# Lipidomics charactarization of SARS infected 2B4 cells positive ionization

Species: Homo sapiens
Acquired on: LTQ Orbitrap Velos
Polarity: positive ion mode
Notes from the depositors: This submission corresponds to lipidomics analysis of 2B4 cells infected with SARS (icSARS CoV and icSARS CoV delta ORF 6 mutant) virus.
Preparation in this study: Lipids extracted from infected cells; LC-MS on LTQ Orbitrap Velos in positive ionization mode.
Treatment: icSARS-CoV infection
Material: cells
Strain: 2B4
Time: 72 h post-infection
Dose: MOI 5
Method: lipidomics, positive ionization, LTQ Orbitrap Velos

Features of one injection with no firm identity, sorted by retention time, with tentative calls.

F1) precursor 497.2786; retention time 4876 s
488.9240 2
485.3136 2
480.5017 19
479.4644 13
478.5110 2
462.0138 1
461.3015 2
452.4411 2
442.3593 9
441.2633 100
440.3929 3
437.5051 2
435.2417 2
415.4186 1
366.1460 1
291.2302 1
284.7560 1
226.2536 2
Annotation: Ion formula C28H43NaO4P+; adduct and structure open. Another ion of the same compound would help confirm this. Much of the strong signal is not assigned to this ion.

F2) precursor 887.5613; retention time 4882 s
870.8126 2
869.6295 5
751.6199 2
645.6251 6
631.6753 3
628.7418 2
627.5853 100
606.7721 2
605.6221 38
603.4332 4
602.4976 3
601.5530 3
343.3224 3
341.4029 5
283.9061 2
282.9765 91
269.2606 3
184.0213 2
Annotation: Tentatively the lipid PI 36:1 (C45H85O13P, [M+Na]+). This scan alone may not settle the call.
Annotated peaks: m/z 605.6221 C41H81O2+ | m/z 603.4332 C31H65NaO7P+

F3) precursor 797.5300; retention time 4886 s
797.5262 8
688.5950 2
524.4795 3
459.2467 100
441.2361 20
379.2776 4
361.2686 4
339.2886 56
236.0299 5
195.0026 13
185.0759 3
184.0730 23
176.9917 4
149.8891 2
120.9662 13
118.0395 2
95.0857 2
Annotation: Ion C42H79NaO10P+, likely [M+Na]+ of C42H79O10P; structure open.
Annotated peaks: m/z 797.5262 precursor | m/z 459.2467 C21H41NaO7P+ | m/z 441.2361 C21H39NaO6P+ | m/z 339.2886 C21H39O3+ | m/z 195.0026 C3H9NaO6P+ | m/z 184.0730 C9H12O4+• | m/z 176.9917 C3H7NaO5P+

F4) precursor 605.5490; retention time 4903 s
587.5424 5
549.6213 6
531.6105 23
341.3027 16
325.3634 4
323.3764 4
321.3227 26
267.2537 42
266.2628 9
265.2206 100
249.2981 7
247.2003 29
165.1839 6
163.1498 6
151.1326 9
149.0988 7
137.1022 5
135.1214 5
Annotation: Ion formula probably C39H73O4+. Much of the strong signal is not assigned to this ion.

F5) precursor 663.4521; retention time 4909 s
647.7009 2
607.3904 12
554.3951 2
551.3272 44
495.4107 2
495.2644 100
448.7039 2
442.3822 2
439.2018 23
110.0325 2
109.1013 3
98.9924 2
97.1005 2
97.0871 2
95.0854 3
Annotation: Likely Tris(2,4-di-tert-butylphenyl)phosphate, CC(C)(C)c1ccc(OP(=O)(Oc2ccc(C(C)(C)C)cc2C(C)(C)C)Oc2ccc(C(C)(C)C)cc2C(C)(C)C)c(C(C)(C)C)c1 or a close isomer (C42H63O4P, [M+H]+).
Structure candidates for C42H63O4P [M+H]+, most likely first: Tris(2,4-di-tert-butylphenyl)phosphate, CC(C)(C)c1ccc(OP(=O)(Oc2ccc(C(C)(C)C)cc2C(C)(C)C)Oc2ccc(C(C)(C)C)cc2C(C)(C)C)c(C(C)(C)C)c1 43% | tris(3,5-ditert-butylphenyl) phosphate, CC(C)(C)c1cc(OP(=O)(Oc2cc(C(C)(C)C)cc(C(C)(C)C)c2)Oc2cc(C(C)(C)C)cc(C(C)(C)C)c2)cc(C(C)(C)C)c1 4% | other 53%
Annotated peaks: m/z 607.3904 C38H56O4P+ loss of C4H8 | m/z 551.3272 C34H48O4P+ loss of C8H16 | m/z 495.2644 C30H40O4P+ loss of C12H24 | m/z 439.2018 C26H32O4P+

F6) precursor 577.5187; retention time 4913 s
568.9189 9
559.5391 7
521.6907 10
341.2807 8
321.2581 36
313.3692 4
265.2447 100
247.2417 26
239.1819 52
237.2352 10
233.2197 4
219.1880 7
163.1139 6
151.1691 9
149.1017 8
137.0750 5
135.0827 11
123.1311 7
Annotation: Ion formula probably C37H69O4+. This scan alone may not settle the call. Much of the strong signal is not assigned to this ion.

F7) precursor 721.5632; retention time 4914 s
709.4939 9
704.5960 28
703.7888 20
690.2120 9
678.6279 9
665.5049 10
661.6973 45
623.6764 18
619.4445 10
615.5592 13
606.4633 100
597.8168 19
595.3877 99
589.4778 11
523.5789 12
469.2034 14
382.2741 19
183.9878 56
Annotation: Ion formula probably C42H78N2O5P+. This scan alone may not settle the call. Much of the strong signal is not assigned to this ion.

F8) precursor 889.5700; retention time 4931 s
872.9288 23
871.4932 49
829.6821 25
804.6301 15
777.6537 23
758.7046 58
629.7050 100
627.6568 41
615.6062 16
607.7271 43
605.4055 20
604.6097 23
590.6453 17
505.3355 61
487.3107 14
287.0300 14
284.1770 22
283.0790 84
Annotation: Ion formula probably C47H84O13P+. The selected precursor is its M+2 isotope peak.

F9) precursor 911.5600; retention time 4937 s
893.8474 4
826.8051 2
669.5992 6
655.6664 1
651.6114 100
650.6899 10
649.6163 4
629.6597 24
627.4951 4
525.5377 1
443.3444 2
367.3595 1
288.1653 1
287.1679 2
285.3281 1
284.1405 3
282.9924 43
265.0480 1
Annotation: Ion formula probably C49H84O13P+. This scan alone may not settle the call.

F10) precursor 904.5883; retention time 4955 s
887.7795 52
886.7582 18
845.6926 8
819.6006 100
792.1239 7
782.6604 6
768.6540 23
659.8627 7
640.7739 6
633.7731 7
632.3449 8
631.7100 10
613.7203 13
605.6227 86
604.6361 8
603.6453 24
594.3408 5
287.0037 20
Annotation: Ion formula probably C47H87NO13P+.
Annotated peaks: m/z 605.6227 C41H81O2+ | m/z 604.6361 C41H82NO+ | m/z 603.6453 C42H83O+ | m/z 594.3408 C28H53NO10P+

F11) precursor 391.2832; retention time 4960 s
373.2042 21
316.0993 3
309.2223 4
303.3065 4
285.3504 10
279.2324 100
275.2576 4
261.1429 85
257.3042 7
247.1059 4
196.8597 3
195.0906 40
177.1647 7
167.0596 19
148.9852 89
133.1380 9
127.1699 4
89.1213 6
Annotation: Ion formula probably C24H39O4+. Much of the strong signal is not assigned to this ion.

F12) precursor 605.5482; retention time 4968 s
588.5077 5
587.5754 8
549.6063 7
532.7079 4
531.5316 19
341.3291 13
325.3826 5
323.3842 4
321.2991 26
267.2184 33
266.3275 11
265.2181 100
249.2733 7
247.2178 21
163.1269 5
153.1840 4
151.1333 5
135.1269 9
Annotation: Ion formula probably C39H73O4+.

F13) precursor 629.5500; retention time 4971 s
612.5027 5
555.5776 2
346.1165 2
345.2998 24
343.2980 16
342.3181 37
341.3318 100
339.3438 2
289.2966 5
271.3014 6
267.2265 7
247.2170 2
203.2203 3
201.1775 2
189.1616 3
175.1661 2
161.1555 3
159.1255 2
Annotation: Ion formula probably C41H73O4+. Much of the strong signal is not assigned to this ion.

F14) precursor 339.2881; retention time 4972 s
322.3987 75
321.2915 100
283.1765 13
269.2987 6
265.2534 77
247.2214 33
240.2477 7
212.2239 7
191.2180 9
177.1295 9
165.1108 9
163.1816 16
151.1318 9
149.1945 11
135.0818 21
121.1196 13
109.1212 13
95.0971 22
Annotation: Ion formula probably C21H39O3+. This scan alone may not settle the call. Much of the strong signal is not assigned to this ion.

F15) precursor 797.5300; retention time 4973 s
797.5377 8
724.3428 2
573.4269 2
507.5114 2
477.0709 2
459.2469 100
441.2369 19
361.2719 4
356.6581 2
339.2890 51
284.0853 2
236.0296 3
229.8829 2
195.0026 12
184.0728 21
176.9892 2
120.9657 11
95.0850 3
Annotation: Ion formula probably C42H79NaO10P+.
Annotated peaks: m/z 797.5377 precursor | m/z 459.2469 C21H41NaO7P+ | m/z 441.2369 C21H39NaO6P+ | m/z 339.2890 C21H39O3+ | m/z 195.0026 C3H9NaO6P+ | m/z 184.0728 C9H12O4+•

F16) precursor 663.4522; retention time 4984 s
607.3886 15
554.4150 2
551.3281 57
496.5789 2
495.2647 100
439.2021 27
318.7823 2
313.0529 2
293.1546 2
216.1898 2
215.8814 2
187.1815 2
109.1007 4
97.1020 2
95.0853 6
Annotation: Likely Tris(2,4-di-tert-butylphenyl)phosphate, CC(C)(C)c1ccc(OP(=O)(Oc2ccc(C(C)(C)C)cc2C(C)(C)C)Oc2ccc(C(C)(C)C)cc2C(C)(C)C)c(C(C)(C)C)c1 or a close isomer (C42H63O4P, [M+H]+).
Structure candidates for C42H63O4P [M+H]+, most likely first: Tris(2,4-di-tert-butylphenyl)phosphate, CC(C)(C)c1ccc(OP(=O)(Oc2ccc(C(C)(C)C)cc2C(C)(C)C)Oc2ccc(C(C)(C)C)cc2C(C)(C)C)c(C(C)(C)C)c1 43% | tris(3,5-ditert-butylphenyl) phosphate, CC(C)(C)c1cc(OP(=O)(Oc2cc(C(C)(C)C)cc(C(C)(C)C)c2)Oc2cc(C(C)(C)C)cc(C(C)(C)C)c2)cc(C(C)(C)C)c1 4% | other 53%
Annotated peaks: m/z 607.3886 C38H56O4P+ loss of C4H8 | m/z 551.3281 C34H48O4P+ loss of C8H16 | m/z 495.2647 C30H40O4P+ loss of C12H24 | m/z 439.2021 C26H32O4P+ | m/z 95.0853 C7H11+

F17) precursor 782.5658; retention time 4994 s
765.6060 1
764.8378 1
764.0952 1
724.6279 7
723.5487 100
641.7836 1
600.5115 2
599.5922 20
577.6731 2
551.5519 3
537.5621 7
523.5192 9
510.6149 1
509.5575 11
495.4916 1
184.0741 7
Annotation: Ion formula probably C44H81NO8P+. This scan alone may not settle the call. Much of the strong signal is not assigned to this ion.

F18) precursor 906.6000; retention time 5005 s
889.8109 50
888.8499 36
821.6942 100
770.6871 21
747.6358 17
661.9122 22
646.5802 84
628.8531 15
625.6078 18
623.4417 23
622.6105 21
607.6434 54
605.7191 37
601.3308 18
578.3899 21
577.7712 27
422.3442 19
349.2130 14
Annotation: Ion formula probably C47H89NO13P+. Another ion of the same compound would help confirm this.

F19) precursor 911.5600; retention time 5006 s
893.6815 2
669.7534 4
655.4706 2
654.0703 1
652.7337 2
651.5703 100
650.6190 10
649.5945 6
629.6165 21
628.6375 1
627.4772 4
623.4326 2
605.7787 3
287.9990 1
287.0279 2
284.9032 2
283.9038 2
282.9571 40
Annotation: Probably PI 38:3, C47H85O13P, as [M+Na]+. This scan alone may not settle the call.

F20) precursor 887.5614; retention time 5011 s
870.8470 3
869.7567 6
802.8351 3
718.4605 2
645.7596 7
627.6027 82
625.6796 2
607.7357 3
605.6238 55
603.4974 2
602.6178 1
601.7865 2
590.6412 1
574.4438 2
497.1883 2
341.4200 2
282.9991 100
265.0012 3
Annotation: Tentatively the lipid PI 38:4 (C47H83O13P, [M+H]+). This scan alone may not settle the call.
Annotated peaks: m/z 605.6238 C41H81O2+ | m/z 282.9991 C11H8O7P+

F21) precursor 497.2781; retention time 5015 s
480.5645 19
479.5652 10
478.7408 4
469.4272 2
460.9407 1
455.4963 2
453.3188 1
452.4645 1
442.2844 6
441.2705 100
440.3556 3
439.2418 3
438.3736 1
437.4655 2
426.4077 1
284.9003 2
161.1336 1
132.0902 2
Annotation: Ion formula C28H43NaO4P+; adduct and structure open. Another ion of the same compound would help confirm this. Much of the strong signal is not assigned to this ion.

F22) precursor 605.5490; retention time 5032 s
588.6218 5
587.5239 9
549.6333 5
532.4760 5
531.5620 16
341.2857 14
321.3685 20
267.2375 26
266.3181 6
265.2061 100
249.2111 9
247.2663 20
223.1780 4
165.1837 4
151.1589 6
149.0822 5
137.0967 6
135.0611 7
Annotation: Ion formula C39H73O4+; adduct and structure open. This scan alone may not settle the call. Much of the strong signal is not assigned to this ion.

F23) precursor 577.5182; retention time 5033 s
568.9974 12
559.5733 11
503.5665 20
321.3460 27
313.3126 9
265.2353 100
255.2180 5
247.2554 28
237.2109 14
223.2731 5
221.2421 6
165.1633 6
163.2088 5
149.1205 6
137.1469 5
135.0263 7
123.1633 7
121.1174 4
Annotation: Ion formula C37H69O4+; adduct and structure open. This scan alone may not settle the call. Much of the strong signal is not assigned to this ion.

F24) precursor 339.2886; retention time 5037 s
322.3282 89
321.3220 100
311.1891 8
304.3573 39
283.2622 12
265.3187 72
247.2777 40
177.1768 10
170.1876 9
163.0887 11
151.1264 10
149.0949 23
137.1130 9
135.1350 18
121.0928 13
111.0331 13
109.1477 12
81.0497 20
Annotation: Ion formula C21H39O3+; adduct and structure open. This scan alone may not settle the call. Much of the strong signal is not assigned to this ion.

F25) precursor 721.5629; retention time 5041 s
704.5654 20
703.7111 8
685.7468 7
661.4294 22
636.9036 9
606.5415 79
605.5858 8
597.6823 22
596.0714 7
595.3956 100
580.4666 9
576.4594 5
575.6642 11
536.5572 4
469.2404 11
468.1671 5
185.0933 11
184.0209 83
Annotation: Ion formula probably C42H78N2O5P+. This scan alone may not settle the call. Much of the strong signal is not assigned to this ion.
